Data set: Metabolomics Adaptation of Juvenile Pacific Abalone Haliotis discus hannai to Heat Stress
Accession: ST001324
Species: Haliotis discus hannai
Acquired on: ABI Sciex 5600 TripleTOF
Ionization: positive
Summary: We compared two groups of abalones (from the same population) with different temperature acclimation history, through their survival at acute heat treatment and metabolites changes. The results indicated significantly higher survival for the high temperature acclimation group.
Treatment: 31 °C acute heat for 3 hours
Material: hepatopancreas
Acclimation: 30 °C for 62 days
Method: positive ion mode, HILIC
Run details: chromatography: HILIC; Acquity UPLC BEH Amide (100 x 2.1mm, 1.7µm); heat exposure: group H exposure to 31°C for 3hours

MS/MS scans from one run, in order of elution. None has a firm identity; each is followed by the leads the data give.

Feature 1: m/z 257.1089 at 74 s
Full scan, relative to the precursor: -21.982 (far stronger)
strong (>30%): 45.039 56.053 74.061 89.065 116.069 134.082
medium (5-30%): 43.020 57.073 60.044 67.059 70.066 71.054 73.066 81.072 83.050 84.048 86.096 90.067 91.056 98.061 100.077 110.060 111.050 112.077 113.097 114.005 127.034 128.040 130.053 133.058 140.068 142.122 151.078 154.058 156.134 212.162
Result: Composition C9H18N2NaO5+; not identified further. Another ion of the same compound would help confirm this.

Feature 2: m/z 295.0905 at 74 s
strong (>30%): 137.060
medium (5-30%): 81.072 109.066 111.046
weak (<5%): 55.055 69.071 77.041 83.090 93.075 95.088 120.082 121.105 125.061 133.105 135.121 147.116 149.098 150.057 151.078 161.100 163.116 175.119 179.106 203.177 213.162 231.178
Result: Ranked ion formulas (unconfirmed): C13H15N2O6+, score 0.31. Low-mass fragments fit 81.072 C6H9+.

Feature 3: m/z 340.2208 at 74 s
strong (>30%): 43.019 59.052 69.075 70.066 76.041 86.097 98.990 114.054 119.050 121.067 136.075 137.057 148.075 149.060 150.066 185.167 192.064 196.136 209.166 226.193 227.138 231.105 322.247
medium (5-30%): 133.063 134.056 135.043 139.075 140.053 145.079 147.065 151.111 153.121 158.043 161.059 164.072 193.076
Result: Low-mass fragments fit 86.097 C5H12N+, 76.041 C2H6NO2+, 70.066 C4H8N+, 43.019 C2H3O+.

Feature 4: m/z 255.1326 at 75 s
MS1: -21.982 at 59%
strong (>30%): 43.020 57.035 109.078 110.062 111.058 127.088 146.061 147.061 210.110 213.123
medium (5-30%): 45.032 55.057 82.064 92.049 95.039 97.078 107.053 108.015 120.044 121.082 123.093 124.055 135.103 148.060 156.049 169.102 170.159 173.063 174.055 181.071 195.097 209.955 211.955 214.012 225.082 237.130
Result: Precursor loses C5H8O4 to 123.093, C6H10O4 to 109.078. Low-mass fragments fit 97.078 C5H9N2+, 57.035 C3H5O+, 45.032 C2H5O+.

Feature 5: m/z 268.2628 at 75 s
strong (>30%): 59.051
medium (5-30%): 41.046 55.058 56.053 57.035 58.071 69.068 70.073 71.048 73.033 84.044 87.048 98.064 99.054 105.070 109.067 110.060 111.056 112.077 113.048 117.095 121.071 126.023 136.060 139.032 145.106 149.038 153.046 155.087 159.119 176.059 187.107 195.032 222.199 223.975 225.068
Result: Ion formula probably C17H34NO+. Another ion of the same compound would help confirm this.
Fragment ions: m/z 112.077 C6H10NO+; m/z 105.070 C8H9+; m/z 84.044 C4H6NO+; m/z 71.048 C4H7O+; m/z 59.051 C3H7O+; m/z 57.035 C3H5O+

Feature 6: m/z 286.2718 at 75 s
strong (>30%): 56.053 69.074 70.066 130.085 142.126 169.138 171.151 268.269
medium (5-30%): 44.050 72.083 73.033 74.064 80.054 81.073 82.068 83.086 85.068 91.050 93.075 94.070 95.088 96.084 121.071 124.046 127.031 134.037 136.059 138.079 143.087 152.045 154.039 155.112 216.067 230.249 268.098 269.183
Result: Ion formula probably C17H36NO2+. Much of the strong signal is not assigned to this ion.

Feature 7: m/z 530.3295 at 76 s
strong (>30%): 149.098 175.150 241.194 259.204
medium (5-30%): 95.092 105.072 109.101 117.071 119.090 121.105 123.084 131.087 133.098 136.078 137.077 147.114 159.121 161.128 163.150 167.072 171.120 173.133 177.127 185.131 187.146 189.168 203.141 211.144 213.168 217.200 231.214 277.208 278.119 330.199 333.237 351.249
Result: Low-mass fragments fit 163.150 C12H19+, 131.087 C10H11+, 117.071 C9H9+, 105.072 C8H9+.

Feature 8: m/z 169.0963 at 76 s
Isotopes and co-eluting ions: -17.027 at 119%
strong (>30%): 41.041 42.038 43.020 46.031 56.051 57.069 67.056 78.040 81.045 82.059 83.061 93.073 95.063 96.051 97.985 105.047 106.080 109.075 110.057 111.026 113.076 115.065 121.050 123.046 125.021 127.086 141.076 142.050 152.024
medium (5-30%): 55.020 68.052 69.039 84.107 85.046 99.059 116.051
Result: Ion formula probably C8H13N2O2+.

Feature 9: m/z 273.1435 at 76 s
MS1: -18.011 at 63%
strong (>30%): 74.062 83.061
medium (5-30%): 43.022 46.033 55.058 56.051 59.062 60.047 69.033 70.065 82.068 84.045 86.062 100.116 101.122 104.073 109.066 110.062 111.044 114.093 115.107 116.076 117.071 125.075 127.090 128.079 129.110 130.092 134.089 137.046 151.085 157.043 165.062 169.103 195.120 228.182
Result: Precursor loses C6H10O4 to 127.090. Low-mass fragments fit 117.071 C9H9+, 104.073 C4H10NO2+, 86.062 C4H8NO+, 84.045 C4H6NO+, 83.061 C4H7N2+, 70.065 C4H8N+, 59.062 C2H7N2+, 56.051 C3H6N+.

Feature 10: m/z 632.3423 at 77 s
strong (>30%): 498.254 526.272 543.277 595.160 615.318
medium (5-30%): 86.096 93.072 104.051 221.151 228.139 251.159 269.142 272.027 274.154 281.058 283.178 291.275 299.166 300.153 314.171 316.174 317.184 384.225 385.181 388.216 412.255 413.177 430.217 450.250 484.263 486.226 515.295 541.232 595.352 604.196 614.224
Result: Low-mass fragments fit 93.072 C7H9+, 86.096 C5H12N+.

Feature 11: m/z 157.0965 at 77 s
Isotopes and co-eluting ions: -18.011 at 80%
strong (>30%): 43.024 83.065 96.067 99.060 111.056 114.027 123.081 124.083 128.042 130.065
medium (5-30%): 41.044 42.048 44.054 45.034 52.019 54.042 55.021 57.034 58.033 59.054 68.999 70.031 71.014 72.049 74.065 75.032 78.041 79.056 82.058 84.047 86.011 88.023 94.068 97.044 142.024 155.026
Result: Composition C7H13N2O2+; not identified further. Another ion of the same compound would help confirm this. Much of the strong signal is not assigned to this ion.

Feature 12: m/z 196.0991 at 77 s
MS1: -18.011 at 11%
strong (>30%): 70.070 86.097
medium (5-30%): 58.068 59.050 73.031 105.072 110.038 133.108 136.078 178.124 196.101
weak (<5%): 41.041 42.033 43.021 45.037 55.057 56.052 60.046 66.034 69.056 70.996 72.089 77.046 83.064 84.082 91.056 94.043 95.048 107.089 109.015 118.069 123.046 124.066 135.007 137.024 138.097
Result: Low-mass fragments fit 86.097 C5H12N+, 59.050 C3H7O+.

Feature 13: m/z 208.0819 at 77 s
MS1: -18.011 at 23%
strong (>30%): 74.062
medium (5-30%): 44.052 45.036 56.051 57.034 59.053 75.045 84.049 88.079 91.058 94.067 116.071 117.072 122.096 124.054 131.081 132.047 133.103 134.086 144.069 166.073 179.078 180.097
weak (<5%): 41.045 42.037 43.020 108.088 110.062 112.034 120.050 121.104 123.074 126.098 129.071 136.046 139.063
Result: Ion formula probably C7H14NO6+. Much of the strong signal is not assigned to this ion.

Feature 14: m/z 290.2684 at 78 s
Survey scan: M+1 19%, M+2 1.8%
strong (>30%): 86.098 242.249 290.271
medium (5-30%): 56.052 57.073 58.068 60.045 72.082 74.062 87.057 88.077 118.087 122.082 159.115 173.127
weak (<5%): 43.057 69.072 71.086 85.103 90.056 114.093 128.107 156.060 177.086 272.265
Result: Ion formula probably C16H36NO3+.
Fragment ions: m/z 290.271 precursor; m/z 242.249 C15H32NO+; m/z 122.082 C4H12NO3+; m/z 118.087 C5H12NO2+; m/z 88.077 C4H10NO+; m/z 86.098 C5H12N+; m/z 72.082 C4H10N+; m/z 60.045 C2H6NO+

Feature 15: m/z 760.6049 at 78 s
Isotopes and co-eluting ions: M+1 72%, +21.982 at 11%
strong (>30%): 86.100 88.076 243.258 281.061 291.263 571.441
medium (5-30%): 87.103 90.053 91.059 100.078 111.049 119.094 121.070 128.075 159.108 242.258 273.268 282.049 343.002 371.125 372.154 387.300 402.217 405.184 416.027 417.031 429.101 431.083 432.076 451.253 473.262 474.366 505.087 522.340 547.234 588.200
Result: Low-mass fragments fit 100.078 C5H10NO+, 88.076 C4H10NO+.
